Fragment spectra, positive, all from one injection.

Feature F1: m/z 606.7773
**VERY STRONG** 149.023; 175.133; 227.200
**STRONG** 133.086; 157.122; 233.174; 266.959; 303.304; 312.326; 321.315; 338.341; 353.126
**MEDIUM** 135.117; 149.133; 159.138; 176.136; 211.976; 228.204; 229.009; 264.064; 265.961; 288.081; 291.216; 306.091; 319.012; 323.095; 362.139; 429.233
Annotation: Fragments with one fitting formula: 149.133 C11H17+, 135.117 C10H15+. Eluted at 44.8 min.

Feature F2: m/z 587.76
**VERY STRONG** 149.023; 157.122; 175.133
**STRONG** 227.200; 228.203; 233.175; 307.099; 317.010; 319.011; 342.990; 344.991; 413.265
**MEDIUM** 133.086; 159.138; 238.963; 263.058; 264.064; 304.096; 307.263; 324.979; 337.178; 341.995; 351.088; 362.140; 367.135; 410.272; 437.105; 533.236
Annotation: Not annotated. Eluted at 44.8 min.

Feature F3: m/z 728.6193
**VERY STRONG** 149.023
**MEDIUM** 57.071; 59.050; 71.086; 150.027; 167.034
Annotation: Fragments with one fitting formula: 71.086 C5H11+, 59.050 C3H7O+, 57.071 C4H9+. Eluted at 44.8 min.

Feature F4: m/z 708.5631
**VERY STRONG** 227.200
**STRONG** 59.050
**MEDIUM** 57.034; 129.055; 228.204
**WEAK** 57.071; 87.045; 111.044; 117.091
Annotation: Fragments with one fitting formula: 129.055 C6H9O3+, 59.050 C3H7O+. Eluted at 44.9 min.

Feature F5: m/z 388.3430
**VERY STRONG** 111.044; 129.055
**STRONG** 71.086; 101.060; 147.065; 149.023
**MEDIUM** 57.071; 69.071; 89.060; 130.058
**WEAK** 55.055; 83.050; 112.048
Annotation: Fragments with one fitting formula: 129.055 C6H9O3+, 111.044 C6H7O2+, 101.060 C5H9O2+, 89.060 C4H9O2+, 71.086 C5H11+, 69.071 C5H9+. Eluted at 44.9 min.

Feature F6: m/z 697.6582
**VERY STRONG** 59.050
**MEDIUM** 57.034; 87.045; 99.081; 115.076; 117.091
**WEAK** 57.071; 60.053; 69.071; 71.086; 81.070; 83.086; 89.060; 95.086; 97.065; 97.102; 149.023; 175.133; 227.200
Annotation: Fragments with one fitting formula: 117.091 C6H13O2+, 115.076 C6H11O2+, 99.081 C6H11O+, 87.045 C4H7O2+, 59.050 C3H7O+. Eluted at 44.9 min.

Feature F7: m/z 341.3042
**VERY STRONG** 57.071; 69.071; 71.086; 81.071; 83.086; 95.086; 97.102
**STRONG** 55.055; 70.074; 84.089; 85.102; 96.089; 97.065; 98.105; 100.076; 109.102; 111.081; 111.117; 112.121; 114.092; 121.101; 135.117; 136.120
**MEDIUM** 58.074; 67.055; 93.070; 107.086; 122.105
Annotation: Fragments with one fitting formula: 135.117 C10H15+, 121.101 C9H13+, 114.092 C6H12NO+, 111.117 C8H15+, 111.081 C7H11O+, 109.102 C8H13+, 107.086 C8H11+, 100.076 C5H10NO+, 97.102 C7H13+, 97.065 C6H9O+, 95.086 C7H11+, 93.070 C7H9+, 85.102 C6H13+, 83.086 C6H11+, 81.071 C6H9+, 71.086 C5H11+, 69.071 C5H9+, 67.055 C5H7+, 57.071 C4H9+, 55.055 C4H7+. Eluted at 44.9 min.

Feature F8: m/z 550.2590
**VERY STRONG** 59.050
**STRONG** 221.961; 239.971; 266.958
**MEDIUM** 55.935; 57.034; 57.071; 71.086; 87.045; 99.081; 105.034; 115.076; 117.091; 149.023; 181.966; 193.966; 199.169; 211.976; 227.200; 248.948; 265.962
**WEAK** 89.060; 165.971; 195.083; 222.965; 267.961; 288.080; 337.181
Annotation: Fragments with one fitting formula: 117.091 C6H13O2+, 115.076 C6H11O2+, 99.081 C6H11O+, 87.045 C4H7O2+, 71.086 C5H11+, 59.050 C3H7O+, 57.071 C4H9+. Eluted at 44.9 min.

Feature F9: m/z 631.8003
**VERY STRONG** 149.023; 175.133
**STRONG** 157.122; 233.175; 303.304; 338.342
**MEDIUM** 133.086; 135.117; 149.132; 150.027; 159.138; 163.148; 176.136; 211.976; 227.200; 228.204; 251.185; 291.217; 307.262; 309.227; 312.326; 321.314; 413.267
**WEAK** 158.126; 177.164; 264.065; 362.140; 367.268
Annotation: Fragments with one fitting formula: 159.138 C9H19O2+, 135.117 C10H15+. Eluted at 44.9 min.

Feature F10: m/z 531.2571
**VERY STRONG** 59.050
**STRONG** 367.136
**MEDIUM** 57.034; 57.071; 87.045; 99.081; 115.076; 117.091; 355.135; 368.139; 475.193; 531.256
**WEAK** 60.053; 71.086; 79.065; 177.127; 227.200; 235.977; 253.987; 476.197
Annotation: Fragments with one fitting formula: 117.091 C6H13O2+, 115.076 C6H11O2+, 99.081 C6H11O+, 87.045 C4H7O2+, 59.050 C3H7O+, 57.071 C4H9+. Eluted at 44.9 min.

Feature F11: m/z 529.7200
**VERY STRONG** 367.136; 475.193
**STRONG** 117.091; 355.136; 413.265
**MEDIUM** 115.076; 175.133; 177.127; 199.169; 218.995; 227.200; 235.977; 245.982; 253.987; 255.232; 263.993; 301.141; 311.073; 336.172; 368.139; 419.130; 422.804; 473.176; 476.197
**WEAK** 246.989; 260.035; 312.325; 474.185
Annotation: Fragments with one fitting formula: 117.091 C6H13O2+, 115.076 C6H11O2+. Eluted at 44.9 min.

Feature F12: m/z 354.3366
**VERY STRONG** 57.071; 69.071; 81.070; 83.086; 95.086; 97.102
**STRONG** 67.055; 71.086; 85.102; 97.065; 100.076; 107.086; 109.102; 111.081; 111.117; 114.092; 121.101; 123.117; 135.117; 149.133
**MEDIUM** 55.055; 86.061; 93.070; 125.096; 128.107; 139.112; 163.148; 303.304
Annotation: Fragments with one fitting formula: 128.107 C7H14NO+, 125.096 C8H13O+, 123.117 C9H15+, 121.101 C9H13+, 114.092 C6H12NO+, 111.117 C8H15+, 111.081 C7H11O+, 109.102 C8H13+, 107.086 C8H11+, 100.076 C5H10NO+, 97.102 C7H13+, 97.065 C6H9O+, 95.086 C7H11+, 93.070 C7H9+, 86.061 C4H8NO+, 85.102 C6H13+, 83.086 C6H11+, 81.070 C6H9+, 71.086 C5H11+, 69.071 C5H9+, 67.055 C5H7+. Eluted at 44.9 min.

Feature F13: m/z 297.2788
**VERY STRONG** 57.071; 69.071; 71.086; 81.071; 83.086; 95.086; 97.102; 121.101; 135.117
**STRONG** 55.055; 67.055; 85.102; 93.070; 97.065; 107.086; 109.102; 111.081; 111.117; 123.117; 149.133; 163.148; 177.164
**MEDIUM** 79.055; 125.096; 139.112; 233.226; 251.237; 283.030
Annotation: Fragments with one fitting formula: 125.096 C8H13O+, 123.117 C9H15+, 111.117 C8H15+, 111.081 C7H11O+, 109.102 C8H13+, 97.102 C7H13+, 97.065 C6H9O+, 95.086 C7H11+, 93.070 C7H9+, 85.102 C6H13+, 83.086 C6H11+, 81.071 C6H9+, 79.055 C6H7+, 71.086 C5H11+, 69.071 C5H9+, 67.055 C5H7+. Eluted at 44.9 min.

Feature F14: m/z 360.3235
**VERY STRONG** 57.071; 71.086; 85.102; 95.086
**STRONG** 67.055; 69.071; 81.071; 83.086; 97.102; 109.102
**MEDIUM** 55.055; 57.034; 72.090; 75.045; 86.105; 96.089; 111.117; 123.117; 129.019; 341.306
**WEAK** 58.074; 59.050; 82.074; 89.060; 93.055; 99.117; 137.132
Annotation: Fragments with one fitting formula: 123.117 C9H15+, 111.117 C8H15+, 109.102 C8H13+, 97.102 C7H13+, 95.086 C7H11+, 85.102 C6H13+, 83.086 C6H11+, 81.071 C6H9+, 75.045 C3H7O2+, 71.086 C5H11+, 69.071 C5H9+, 67.055 C5H7+, 57.034 C3H5O+, 55.055 C4H7+. Eluted at 45.0 min.

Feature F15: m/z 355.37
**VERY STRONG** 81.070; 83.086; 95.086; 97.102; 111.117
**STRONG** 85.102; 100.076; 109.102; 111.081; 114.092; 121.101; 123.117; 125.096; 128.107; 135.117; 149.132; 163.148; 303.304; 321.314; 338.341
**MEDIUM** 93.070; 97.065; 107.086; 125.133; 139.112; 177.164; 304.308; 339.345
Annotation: Fragments with one fitting formula: 125.133 C9H17+, 125.096 C8H13O+, 123.117 C9H15+, 121.101 C9H13+, 114.092 C6H12NO+, 111.117 C8H15+, 111.081 C7H11O+, 109.102 C8H13+, 107.086 C8H11+, 100.076 C5H10NO+, 97.102 C7H13+, 97.065 C6H9O+, 95.086 C7H11+, 93.070 C7H9+, 85.102 C6H13+, 83.086 C6H11+, 81.070 C6H9+. Eluted at 45.0 min.

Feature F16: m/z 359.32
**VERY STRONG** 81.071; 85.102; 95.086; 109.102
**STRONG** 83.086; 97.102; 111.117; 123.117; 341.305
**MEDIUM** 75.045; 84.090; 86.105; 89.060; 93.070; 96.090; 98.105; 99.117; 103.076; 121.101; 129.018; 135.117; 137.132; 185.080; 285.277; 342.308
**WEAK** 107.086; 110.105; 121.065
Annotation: Fragments with one fitting formula: 123.117 C9H15+, 111.117 C8H15+, 109.102 C8H13+, 103.076 C5H11O2+, 99.117 C7H15+, 97.102 C7H13+, 95.086 C7H11+, 93.070 C7H9+, 89.060 C4H9O2+, 85.102 C6H13+, 83.086 C6H11+, 81.071 C6H9+, 75.045 C3H7O2+. Eluted at 45.0 min.

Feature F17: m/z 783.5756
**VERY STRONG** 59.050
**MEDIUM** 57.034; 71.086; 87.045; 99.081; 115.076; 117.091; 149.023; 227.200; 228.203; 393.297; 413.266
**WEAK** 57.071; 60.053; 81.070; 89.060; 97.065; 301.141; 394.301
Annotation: Fragments with one fitting formula: 117.091 C6H13O2+, 115.076 C6H11O2+, 99.081 C6H11O+, 87.045 C4H7O2+, 71.086 C5H11+, 59.050 C3H7O+. Eluted at 45.0 min.

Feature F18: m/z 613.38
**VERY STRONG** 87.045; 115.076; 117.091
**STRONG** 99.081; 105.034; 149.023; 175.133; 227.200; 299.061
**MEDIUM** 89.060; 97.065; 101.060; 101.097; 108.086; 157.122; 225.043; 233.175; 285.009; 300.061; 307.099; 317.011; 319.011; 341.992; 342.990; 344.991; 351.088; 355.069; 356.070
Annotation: Fragments with one fitting formula: 117.091 C6H13O2+, 115.076 C6H11O2+, 101.097 C6H13O+, 101.060 C5H9O2+, 99.081 C6H11O+, 97.065 C6H9O+, 89.060 C4H9O2+, 87.045 C4H7O2+. Eluted at 45.0 min.

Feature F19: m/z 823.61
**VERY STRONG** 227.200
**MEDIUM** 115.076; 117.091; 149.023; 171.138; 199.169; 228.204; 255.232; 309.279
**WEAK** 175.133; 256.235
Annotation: Fragments with one fitting formula: 117.091 C6H13O2+, 115.076 C6H11O2+. Eluted at 45.0 min.

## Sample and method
Organism: Theonella swinhoei
MS platform: Q Exactive
Study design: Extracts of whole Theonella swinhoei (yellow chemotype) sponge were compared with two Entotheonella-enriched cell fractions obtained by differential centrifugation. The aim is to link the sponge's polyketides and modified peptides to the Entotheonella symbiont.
Sample metadata: material: whole sponge; strain: yellow chemotype
Project: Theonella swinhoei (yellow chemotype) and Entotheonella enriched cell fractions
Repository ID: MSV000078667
